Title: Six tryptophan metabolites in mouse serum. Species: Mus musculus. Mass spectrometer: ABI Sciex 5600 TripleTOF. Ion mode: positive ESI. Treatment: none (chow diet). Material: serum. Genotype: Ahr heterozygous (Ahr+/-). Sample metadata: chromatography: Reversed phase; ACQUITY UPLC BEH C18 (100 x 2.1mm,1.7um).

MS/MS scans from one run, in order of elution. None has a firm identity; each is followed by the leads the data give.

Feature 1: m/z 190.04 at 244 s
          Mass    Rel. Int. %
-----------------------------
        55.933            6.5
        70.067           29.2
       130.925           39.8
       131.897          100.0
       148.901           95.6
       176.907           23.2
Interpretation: Reads as inorganic or metal-containing ion. (p = 0.80)

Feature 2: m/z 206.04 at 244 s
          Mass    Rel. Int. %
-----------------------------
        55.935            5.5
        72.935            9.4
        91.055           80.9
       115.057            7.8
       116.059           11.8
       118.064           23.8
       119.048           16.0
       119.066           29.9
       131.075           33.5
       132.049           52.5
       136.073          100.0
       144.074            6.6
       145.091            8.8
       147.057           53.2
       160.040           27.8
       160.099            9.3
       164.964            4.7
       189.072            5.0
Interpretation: Reads as siloxane background ion. This scan alone may not settle the call. (p = 0.93)

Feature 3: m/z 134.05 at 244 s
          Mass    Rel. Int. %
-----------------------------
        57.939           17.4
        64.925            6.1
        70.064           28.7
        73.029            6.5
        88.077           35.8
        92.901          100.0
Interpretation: Reads as inorganic or metal-containing ion. This scan alone may not settle the call. (p = 0.78)
